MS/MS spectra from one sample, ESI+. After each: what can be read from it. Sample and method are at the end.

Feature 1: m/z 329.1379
77.0411 2
93.0694 3
95.0519 4
95.0846 6 C7H11+
105.0312 9
119.0479 39 C8H7O+
120.0522 9
121.0972 3
123.1178 4
131.0362 3
137.1314 3
149.0589 100 C9H9O2+ loss of C10H12O3
150.0626 4
163.0463 3
163.0746 77 C10H11O2+ loss of C9H10O3
163.1480 3
164.0775 8
173.0422 3
199.1055 3
215.1308 3
238.1546 3
239.1780 3
250.1818 3
269.1452 2
300.1171 3
311.0660 3
313.1724 2
315.1638 4
Annotation: [M+H]+ of C19H20O5; best candidate, uncertain: 2-(2-benzoyloxyethoxy)ethyl 4-methylbenzoate, Cc1ccc(C(=O)OCCOCCOC(=O)c2ccccc2)cc1. Class: Benzene and substituted derivatives. RT 337 s.
Possible structures for C19H20O5 [M+H]+ (probability): 59% 2-(2-benzoyloxyethoxy)ethyl 4-methylbenzoate, Cc1ccc(C(=O)OCCOCCOC(=O)c2ccccc2)cc1; 41% other

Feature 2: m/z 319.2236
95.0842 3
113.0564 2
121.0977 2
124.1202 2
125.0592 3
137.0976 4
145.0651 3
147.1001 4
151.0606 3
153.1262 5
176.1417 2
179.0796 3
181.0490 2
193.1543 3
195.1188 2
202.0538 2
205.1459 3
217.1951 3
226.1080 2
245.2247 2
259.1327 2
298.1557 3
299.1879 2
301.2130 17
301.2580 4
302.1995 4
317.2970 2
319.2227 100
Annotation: Best ion formula, uncertain: C18H32NaO3+. This scan alone may not settle the call. RT 346 s.

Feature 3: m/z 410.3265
81.0388 2
86.0594 16 C4H8NO+
96.0405 2
106.0416 3
132.0658 100 C5H10NO3+
133.0689 12
138.9916 3
147.1165 2
149.0635 4
160.1080 3
189.1254 3
297.2465 2
327.1670 2
359.2593 3
364.3145 3
365.1898 2
405.2601 2
410.3274 43 C24H44NO4+ precursor
Annotation: Ion C24H44NO4+, likely [M+H]+ of C24H43NO4; structure open. This scan alone may not settle the call. RT 344 s.

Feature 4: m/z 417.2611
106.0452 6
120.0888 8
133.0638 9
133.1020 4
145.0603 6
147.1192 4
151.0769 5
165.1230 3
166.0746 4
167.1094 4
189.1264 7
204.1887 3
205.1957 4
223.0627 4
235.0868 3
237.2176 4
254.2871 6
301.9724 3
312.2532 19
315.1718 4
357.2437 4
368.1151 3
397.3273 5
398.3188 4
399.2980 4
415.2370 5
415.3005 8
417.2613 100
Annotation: Best ion formula, uncertain: C23H38NaO5+. This scan alone may not settle the call. RT 338 s.

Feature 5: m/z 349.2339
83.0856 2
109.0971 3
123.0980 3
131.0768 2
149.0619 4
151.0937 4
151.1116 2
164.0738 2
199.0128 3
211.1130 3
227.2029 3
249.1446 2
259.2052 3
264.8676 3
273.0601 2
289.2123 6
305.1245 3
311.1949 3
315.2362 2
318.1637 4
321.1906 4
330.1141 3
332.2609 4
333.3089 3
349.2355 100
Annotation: The ion is C19H34NaO4+. This ion alone may not settle the call. RT 339 s.

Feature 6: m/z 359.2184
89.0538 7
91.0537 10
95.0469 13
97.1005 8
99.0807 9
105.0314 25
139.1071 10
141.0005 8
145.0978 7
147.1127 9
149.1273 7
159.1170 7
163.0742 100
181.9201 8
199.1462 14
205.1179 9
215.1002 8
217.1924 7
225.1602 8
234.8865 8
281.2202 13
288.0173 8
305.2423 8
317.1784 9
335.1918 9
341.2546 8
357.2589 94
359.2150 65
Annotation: Low-mass fragments fit 159.1170 C12H15+, 149.1273 C6H17N2O2+, 99.0807 C6H11O+, 97.1005 C7H13+, 91.0537 C7H7+. RT 339 s.

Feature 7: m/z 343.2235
79.0551 2
96.0913 2
98.9723 3
101.0585 2
105.0319 13
107.0833 4
109.0991 2
119.0776 2
121.1000 3 C9H13+
135.0951 2
135.1158 2
149.1296 2
151.1383 2
158.0993 2
163.0745 44 C10H11O2+ loss of C10H21NaO
164.0783 9
223.0570 2
249.2170 6
251.0062 2
253.1376 2
278.0869 2
289.1136 4
305.8391 2
309.2365 2
325.2482 2
335.6532 2
341.2082 6
343.2245 100 C20H32NaO3+ precursor
Annotation: Best ion formula, uncertain: C20H32NaO3+. RT 341 s.

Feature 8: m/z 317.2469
81.0332 7 C5H5O+
83.0846 2
95.0476 3
95.0839 2
105.0332 11 C7H5O+
149.0591 100 C9H9O2+ loss of C12H24
150.0633 18
317.2494 2 C21H33O2+ precursor
Annotation: The ion is C21H33O2+. This scan alone may not settle the call. RT 334 s.

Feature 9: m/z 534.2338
105.0344 7
113.0572 2
131.0838 2
149.0591 100 C9H9O2+
150.0623 15
153.0405 23
193.0849 19 C11H13O3+
212.0544 2
301.2556 5
307.1162 32 C16H19O6+
308.1237 11 C16H20O6+•
351.1548 5
453.2879 7
513.3063 6
514.3282 5
531.2397 3
531.3132 7
532.3248 3
532.3808 2
534.2374 7 C27H36NO10+ precursor
Annotation: Best ion formula, uncertain: C27H36NO10+. This ion alone may not settle the call. RT 340 s.

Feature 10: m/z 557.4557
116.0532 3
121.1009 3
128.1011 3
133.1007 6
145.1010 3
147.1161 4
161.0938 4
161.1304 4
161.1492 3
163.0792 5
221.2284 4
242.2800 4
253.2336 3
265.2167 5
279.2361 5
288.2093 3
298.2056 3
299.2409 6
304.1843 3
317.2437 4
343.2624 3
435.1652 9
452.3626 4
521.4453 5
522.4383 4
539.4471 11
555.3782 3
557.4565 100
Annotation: Best ion formula, uncertain: C36H61O4+. RT 347 s.

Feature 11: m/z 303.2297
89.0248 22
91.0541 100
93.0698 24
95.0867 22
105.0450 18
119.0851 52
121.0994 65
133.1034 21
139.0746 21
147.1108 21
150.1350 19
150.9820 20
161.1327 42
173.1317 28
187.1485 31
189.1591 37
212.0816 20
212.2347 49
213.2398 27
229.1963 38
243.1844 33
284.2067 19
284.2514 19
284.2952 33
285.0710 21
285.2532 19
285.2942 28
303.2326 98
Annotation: Best ion formula, uncertain: C20H31O2+. This scan alone may not settle the call. Some main peaks are unassigned, so the spectrum may be mixed. RT 338 s.

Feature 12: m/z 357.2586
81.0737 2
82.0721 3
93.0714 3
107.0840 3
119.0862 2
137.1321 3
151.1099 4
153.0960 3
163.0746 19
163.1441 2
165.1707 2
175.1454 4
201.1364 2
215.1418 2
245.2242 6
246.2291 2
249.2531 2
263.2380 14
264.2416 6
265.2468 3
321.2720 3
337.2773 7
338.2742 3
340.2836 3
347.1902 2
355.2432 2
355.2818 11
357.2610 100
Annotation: Low-mass fragments fit 137.1321 C10H17+. RT 335 s.

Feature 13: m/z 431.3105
100.0382 6 C4H6NO2+
106.0480 27
145.0605 47 C5H9N2O3+
145.0990 6
149.1365 7
159.1170 6 C12H15+
163.0683 13
199.1475 7 C15H19+
225.1613 6
227.1741 6 C12H23N2O2+
245.1532 7
251.2353 12 C17H31O+ loss of C5H12N2O5
280.2613 6 C18H34NO+ loss of C4H9NO5
298.2722 18 C18H36NO2+ loss of C4H7NO4
309.2519 8 C18H33N2O2+ loss of C4H10O4
326.2694 100 C19H36NO3+ loss of C3H7NO3
327.2728 30
337.2505 11
345.1657 24
355.2216 8
355.2621 23
356.2630 11
373.2727 7
395.2915 14
398.3026 7
413.2993 53 C22H41N2O5+ loss of H2O
414.3059 10
431.3103 14 C22H43N2O6+ precursor
Annotation: Best ion formula, uncertain: C22H43N2O6+. This scan alone may not settle the call. RT 347 s.

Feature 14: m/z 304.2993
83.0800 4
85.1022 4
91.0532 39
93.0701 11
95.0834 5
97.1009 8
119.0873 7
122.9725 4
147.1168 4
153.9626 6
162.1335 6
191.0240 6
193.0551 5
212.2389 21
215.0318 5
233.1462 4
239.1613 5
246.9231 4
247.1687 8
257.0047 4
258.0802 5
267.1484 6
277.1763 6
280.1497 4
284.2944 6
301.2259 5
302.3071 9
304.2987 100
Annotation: Best ion formula, uncertain: C21H38N+. RT 338 s.

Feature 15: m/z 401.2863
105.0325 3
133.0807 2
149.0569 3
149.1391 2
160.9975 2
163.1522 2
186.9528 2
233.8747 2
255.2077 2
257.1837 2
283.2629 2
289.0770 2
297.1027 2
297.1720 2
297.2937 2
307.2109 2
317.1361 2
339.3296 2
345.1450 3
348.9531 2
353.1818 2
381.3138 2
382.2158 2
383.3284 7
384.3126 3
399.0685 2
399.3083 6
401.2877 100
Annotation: Best ion formula, uncertain: C20H42NaO6+. This ion alone may not settle the call. RT 336 s.

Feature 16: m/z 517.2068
105.0326 8 C7H5O+
113.0581 3
137.0447 29 C4H9O5+
149.0591 100 C9H9O2+
150.0623 13
157.0982 2
193.0850 21 C11H13O3+
301.2531 4
307.1201 11
351.1441 3
352.1517 3
515.2192 3
515.3220 18
515.3671 6
Annotation: Best ion formula, uncertain: C27H33O10+. Class: Benzene and substituted derivatives. RT 340 s.
Possible structures for C27H32O10 [M+H]+ (probability): 15% O=C(CCCC(=O)OCCOCCOC(=O)c1ccccc1)OCCOCCOC(=O)c1ccccc1 (in silico); 3% CC(C)(C(=O)OCCOCCOC(=O)c1ccccc1)C(=O)OCCOCCOC(=O)c1ccccc1 (in silico); 82% other

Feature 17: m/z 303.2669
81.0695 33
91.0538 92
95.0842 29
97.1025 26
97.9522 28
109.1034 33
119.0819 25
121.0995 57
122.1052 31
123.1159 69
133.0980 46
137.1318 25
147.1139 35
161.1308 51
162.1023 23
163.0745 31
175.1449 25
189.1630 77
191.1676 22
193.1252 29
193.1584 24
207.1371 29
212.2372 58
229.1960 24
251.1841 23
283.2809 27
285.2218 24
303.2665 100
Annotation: The ion is C21H35O+. RT 345 s.

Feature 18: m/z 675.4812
163.0737 3
337.1025 7
349.2337 100 C19H34NaO4+
350.2357 17
351.2439 4
365.1344 12
366.1442 2
Annotation: Best ion formula, uncertain: C38H68NaO8+. RT 343 s.

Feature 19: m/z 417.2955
101.0693 6
106.0504 17 C3H8NO3+
111.1153 6
133.0651 9 C9H9O+
137.0583 5 C8H9O2+
145.0595 41 C5H9N2O3+
149.0497 4
163.0692 33
172.9547 4
187.0706 5 C7H11N2O4+
191.1070 9
237.2217 12
238.2266 8
266.2440 6
281.1398 7
284.2565 12 C17H34NO2+ loss of C4H7NO4
285.2590 10
294.2405 7 C18H32NO2+ loss of C3H9NO4
312.2521 100 C18H34NO3+ loss of C3H7NO3
313.2543 22
358.3075 6
376.3224 7
381.2845 10
399.2854 59 C21H39N2O5+ loss of H2O
400.2903 8
415.2715 6
415.2949 9
417.2937 24 C21H41N2O6+ precursor
Annotation: Best ion formula, uncertain: C21H41N2O6+. This scan alone may not settle the call. RT 334 s.

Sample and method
Species: Homo sapiens
Instrument: maXis
Preparation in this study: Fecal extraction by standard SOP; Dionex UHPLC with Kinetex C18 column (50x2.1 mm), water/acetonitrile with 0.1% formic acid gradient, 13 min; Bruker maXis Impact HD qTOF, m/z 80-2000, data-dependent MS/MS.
Run details: material: feces
Study: Danone fermentation study
MassIVE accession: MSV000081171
